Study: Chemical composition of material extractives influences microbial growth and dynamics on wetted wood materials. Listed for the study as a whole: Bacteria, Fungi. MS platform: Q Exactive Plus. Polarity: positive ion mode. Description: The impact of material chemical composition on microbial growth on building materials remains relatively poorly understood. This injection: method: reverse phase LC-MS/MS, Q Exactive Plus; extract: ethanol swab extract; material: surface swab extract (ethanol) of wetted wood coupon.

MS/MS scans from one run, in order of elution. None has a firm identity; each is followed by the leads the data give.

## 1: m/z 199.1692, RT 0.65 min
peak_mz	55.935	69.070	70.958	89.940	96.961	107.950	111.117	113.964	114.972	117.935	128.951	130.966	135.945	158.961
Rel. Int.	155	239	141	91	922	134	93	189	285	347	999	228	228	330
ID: Fragments with one fitting formula: 111.117 C8H15+, 69.070 C5H9+. No confident formula. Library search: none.

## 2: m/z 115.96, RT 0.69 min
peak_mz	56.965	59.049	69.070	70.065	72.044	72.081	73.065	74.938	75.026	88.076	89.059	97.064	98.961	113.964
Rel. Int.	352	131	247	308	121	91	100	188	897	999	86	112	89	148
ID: No confident formula. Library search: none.

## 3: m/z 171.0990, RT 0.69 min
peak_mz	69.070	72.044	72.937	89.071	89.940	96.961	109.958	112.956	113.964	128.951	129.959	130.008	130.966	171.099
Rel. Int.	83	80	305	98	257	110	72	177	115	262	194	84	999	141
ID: No confident formula. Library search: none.

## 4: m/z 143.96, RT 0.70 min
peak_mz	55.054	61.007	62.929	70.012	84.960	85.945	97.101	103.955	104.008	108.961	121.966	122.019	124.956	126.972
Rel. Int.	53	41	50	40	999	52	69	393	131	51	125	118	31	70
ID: No confident formula. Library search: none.

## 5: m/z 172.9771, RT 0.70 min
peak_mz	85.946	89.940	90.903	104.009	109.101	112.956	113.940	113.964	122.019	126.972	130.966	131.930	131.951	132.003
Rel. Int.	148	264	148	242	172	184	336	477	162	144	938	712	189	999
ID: Reads as inorganic or metal-containing ion. Estimated probability 0.80.

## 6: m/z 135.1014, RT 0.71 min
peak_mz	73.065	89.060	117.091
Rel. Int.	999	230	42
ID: Fragments with one fitting formula: 89.060 C4H9O2+. Possible markers: 89.060 (polyethylene glycol unit). No confident formula. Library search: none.

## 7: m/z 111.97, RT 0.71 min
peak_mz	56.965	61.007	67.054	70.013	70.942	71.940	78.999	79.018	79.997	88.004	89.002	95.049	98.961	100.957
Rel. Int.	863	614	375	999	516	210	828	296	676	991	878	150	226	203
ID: No confident formula. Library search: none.

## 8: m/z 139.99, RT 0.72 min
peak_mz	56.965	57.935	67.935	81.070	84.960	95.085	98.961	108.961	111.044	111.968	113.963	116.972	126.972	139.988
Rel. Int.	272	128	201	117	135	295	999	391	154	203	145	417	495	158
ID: Reads as inorganic or metal-containing ion. A better scan would help confirm this. Estimated probability 0.78.

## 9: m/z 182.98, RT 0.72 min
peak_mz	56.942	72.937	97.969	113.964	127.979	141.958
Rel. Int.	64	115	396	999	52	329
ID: Reads as inorganic or metal-containing ion. Estimated probability 0.80.

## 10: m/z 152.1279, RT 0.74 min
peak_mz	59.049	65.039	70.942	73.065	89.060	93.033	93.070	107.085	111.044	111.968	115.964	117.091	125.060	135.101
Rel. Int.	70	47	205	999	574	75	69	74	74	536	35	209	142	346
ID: No confident formula. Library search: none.

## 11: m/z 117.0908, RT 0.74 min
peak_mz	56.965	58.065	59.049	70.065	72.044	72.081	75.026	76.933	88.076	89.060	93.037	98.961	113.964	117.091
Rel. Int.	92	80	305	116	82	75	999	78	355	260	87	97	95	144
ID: Fragments with one fitting formula: 89.060 C4H9O2+, 88.076 C4H10NO+, 72.081 C4H10N+, 72.044 C3H6NO+, 70.065 C4H8N+, 59.049 C3H7O+, 58.065 C3H8N+. Possible markers: 89.060 (polyethylene glycol unit). No confident formula. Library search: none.

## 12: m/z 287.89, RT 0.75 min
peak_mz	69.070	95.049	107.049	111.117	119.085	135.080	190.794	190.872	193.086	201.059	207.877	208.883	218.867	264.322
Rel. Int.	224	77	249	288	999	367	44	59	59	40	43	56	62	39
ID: Reads as inorganic or metal-containing ion. A better scan would help confirm this. Estimated probability 0.74.

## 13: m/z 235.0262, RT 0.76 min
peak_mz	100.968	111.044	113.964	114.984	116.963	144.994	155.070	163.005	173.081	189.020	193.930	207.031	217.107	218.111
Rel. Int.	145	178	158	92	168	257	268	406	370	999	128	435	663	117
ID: Reads as iron adduct ion (FeC7H15O5+). A better scan would help confirm this. Estimated probability 0.88.

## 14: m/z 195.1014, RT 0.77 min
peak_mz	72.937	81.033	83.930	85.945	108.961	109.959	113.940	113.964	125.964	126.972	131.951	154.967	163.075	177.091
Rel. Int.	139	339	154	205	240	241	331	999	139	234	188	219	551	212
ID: No confident formula. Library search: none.

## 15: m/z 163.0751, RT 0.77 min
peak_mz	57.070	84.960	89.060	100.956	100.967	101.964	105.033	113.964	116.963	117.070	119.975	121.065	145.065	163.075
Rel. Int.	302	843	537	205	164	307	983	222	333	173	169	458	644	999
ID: Fragments with one fitting formula: 57.070 C4H9+. No confident formula. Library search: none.

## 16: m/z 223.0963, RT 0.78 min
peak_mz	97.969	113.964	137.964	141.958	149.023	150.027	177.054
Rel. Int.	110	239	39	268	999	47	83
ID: No confident formula. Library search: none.

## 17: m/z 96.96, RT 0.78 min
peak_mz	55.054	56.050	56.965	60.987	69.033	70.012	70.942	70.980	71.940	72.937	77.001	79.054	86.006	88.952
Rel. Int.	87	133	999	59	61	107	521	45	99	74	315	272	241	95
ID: No confident formula. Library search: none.

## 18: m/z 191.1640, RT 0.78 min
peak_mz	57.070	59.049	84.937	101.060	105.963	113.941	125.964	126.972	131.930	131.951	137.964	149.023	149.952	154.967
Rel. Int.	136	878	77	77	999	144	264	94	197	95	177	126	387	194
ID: Fragments with one fitting formula: 59.049 C3H7O+, 57.070 C4H9+. No confident formula. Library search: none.

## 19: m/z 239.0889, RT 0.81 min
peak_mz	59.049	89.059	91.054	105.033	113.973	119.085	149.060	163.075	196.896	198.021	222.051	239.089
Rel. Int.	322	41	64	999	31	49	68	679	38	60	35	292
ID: Fragments with one fitting formula: 59.049 C3H7O+. No confident formula. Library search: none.

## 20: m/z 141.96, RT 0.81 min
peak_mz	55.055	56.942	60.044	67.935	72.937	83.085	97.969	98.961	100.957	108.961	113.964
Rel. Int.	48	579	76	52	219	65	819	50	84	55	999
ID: Reads as inorganic or metal-containing ion. Estimated probability 0.80.

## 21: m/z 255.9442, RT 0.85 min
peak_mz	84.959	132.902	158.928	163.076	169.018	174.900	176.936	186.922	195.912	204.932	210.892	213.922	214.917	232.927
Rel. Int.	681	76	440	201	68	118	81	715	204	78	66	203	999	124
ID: Reads as inorganic or metal-containing ion. Estimated probability 0.80.

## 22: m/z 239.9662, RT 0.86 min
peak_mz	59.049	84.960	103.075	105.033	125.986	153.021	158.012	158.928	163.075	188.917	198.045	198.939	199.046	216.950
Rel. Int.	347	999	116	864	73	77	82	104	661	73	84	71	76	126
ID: Reads as inorganic or metal-containing ion. A better scan would help confirm this. Estimated probability 0.75.

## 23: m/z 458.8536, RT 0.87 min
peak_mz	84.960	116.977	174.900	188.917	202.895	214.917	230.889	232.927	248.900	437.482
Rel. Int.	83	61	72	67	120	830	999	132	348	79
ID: Reads as inorganic or metal-containing ion. Estimated probability 0.80.

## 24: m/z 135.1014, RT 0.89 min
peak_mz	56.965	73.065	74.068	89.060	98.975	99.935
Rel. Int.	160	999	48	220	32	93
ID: Fragments with one fitting formula: 89.060 C4H9O2+. Possible markers: 89.060 (polyethylene glycol unit). No confident formula. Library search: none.

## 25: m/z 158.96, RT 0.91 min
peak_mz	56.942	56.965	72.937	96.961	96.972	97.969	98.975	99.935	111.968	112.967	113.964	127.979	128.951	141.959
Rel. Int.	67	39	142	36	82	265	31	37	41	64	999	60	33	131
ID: Reads as inorganic or metal-containing ion. Estimated probability 0.80.

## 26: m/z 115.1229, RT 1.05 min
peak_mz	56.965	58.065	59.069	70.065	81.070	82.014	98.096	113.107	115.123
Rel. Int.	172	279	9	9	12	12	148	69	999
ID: Possibly a dimer of the ion at 58.065. Fragments with one fitting formula: 113.107 C6H13N2+, 98.096 C6H12N+, 58.065 C3H8N+. No confident formula. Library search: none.

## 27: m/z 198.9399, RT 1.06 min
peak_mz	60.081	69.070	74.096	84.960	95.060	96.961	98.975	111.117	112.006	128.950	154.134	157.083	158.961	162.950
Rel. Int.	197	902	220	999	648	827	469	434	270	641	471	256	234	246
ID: No confident formula. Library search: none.

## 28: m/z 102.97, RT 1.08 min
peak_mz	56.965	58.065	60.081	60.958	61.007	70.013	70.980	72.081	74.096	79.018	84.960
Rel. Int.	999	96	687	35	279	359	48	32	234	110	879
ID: No confident formula. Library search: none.

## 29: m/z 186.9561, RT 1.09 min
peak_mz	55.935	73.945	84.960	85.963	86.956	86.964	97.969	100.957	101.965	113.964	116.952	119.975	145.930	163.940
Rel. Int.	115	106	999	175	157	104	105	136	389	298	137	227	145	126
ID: Reads as inorganic or metal-containing ion. A better scan would help confirm this. Estimated probability 0.78.
